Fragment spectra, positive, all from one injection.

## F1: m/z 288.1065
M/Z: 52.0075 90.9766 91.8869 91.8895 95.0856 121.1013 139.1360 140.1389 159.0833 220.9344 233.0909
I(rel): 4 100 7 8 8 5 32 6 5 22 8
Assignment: Fragments with one fitting formula: 121.1013 C9H13+, 95.0856 C7H11+. No confident formula. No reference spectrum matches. Retention 6.3 min.

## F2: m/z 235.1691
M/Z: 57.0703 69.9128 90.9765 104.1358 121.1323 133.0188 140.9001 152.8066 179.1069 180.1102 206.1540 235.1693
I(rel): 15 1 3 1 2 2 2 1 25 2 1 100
assignment: [C4H9+ (piece *C(C)(C)C)] - - - - - - - [C11H15O2+ (piece *c1cc(C=O)cc(C(C)(C)C)c1O)] - - [precursor]
Assignment: Likely 3,5-Ditert-butyl-4-hydroxybenzaldehyde, CC(C)(C)c1cc(C=O)cc(C(C)(C)C)c1O (C15H22O2, [M+H]+). A better scan would help confirm this. Retention 6.5 min.
Candidates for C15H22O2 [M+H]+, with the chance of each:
- 3,5-Ditert-butyl-4-hydroxybenzaldehyde, CC(C)(C)c1cc(C=O)cc(C(C)(C)C)c1O: 0.80
- 3,5-Di-tert-butylsalicylaldehyde, CC(C)(C)c1cc(C=O)c(O)c(C(C)(C)C)c1: 0.07
- none of these: 0.13

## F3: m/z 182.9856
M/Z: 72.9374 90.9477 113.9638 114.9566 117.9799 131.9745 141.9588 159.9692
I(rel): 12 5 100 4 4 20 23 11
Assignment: Likely inorganic or metal-containing ion. Retention 6.3 min.

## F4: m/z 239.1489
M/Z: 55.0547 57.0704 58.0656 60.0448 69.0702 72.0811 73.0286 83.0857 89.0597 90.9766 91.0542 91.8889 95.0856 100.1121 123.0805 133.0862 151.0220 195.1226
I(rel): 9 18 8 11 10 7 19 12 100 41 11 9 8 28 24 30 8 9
assignment: [C4H7+] [C4H9+] - - [C5H9+] - [C3H5O2+] [C6H11+] [C4H9O2+ (piece *CCOCCO)] - [C7H7+] - [C7H11+] - [C8H11O+] [C6H13O3+ (piece *CCOCCOCCO)] - [C8H19O5+]
Assignment: Likely pentaethylene glycol, OCCOCCOCCOCCOCCO (C10H22O6, [M+H]+). Class: Organooxygen compounds. Retention 6.4 min.
Candidates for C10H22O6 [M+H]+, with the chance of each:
- pentaethylene glycol, OCCOCCOCCOCCOCCO: 0.82
- none of these: 0.18

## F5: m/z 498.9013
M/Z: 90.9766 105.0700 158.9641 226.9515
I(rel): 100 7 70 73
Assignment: Probably not a sample metabolite as such: salt cluster ion, C7H3O10F6Na6+. Retention 6.3 min.

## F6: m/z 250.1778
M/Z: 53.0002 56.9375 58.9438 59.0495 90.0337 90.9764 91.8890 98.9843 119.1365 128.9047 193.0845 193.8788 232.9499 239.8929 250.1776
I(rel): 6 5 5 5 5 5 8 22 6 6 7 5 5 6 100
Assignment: Best ion formula, uncertain: C13H25NNaO2+. A better scan would help confirm this. Retention 6.4 min.

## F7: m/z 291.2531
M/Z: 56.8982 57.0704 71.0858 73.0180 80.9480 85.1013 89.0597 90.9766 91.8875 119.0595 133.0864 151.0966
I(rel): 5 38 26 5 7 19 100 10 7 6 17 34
assignment: - [C4H9+] [C5H11+] - - [C6H13+] - - - - - [C6H15O4+]
Assignment: [M+H]+ of C16H34O4; probably 2-[2-(2-decoxyethoxy)ethoxy]ethanol, CCCCCCCCCCOCCOCCOCCO or a near isomer. Class: Organooxygen compounds. Retention 6.4 min.
Candidates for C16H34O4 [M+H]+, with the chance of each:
- 2-[2-(2-decoxyethoxy)ethoxy]ethanol, CCCCCCCCCCOCCOCCOCCO: 0.74
- none of these: 0.26

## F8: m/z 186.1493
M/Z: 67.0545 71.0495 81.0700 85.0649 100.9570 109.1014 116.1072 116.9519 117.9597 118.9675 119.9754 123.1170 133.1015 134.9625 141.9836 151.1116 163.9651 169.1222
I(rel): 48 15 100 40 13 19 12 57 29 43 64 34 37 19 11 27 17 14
assignment: [C5H7+] [C4H7O+] [C6H9+] [C5H9O+] - [C8H13+] - - - - - [C9H15+] [C10H13+] - - [C10H15O+] - [C10H17O2+]
Assignment: Likely formula C10H16O2 ([M+NH4]+, ion C10H20NO2+). Retention 6.3 min.

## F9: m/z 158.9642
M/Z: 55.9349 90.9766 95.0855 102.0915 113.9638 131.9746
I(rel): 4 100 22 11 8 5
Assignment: Likely inorganic or metal-containing ion. Retention 6.3 min.

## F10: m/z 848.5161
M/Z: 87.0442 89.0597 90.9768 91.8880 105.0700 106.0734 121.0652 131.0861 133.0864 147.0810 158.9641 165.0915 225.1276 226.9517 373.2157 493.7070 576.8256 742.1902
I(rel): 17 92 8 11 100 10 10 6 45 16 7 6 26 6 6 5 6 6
assignment: [C4H7O2+] - - - [C8H9+] - [C8H9O+] [C10H11+] - [C10H11O+] - [C10H13O2+] [C16H17O+] - [C26H29O2+] - - -
Assignment: Best ion formula, uncertain: C46H74NO13+. Retention 6.5 min.
Candidates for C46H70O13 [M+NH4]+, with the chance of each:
- CC(OCCOCCOCCOCCOCCOCCOCCOCCOCCOCCOCCOCCOc1ccc(C(C)c2ccccc2)cc1)c1ccccc1 (in silico): 0.11
- none of these: 0.89

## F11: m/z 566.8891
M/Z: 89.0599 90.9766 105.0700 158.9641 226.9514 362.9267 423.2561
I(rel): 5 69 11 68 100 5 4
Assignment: Likely inorganic or metal-containing ion. Retention 6.5 min.

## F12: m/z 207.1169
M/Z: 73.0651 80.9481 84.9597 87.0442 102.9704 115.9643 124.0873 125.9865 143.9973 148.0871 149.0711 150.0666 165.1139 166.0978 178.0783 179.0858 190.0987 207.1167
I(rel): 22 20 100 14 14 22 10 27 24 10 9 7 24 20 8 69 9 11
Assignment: Best ion formula, uncertain: C16H15+. This spectrum alone may not be enough to confirm it. Some main peaks are unassigned, so the spectrum may be mixed. Retention 6.4 min.

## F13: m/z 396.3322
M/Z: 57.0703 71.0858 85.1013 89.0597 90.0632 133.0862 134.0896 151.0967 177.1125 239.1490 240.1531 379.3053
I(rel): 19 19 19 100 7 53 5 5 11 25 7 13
assignment: [C4H9+] [C5H11+] [C6H13+] [C4H9O2+] - [C6H13O3+] - [C6H15O4+] [C8H17O4+] [C10H23O6+] - [C20H43O6+]
Assignment: [M+NH4]+ of C20H42O6; a weak lead is 2-[2-[2-[2-(2-decoxyethoxy)ethoxy]ethoxy]ethoxy]ethanol, CCCCCCCCCCOCCOCCOCCOCCOCCO or something close to it. Class: Organooxygen compounds. Retention 6.4 min.
Candidates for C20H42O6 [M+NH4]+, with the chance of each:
- 2-[2-[2-[2-(2-decoxyethoxy)ethoxy]ethoxy]ethoxy]ethanol, CCCCCCCCCCOCCOCCOCCOCCOCCO: 0.51
- CCCCC(C)CCCCOCCOCCOCCOCCOCCO: 0.06
- CCCCCCC(C)CCOCCOCCOCCOCCOCCO: 0.05
- CC(C)CCCCCCCOCCOCCOCCOCCOCCO: 0.04
- CCCCCC(C)CCCOCCOCCOCCOCCOCCO: 0.04
- none of these: 0.30

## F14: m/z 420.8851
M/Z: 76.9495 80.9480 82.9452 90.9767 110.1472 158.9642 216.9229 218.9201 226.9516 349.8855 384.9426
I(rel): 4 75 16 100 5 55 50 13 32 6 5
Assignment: Likely inorganic or metal-containing ion. Retention 6.4 min.

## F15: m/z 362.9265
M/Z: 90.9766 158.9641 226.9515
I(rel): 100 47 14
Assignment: Probably not a sample metabolite as such: salt cluster ion, C5H5O10Na6+. Retention 6.3 min.

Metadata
Acquired on: Q Exactive
Study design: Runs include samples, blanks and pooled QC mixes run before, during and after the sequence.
Data set: Laboratory UC Berkeley Metabolomics
Keywords: metabolomics, LC/MS
Accession: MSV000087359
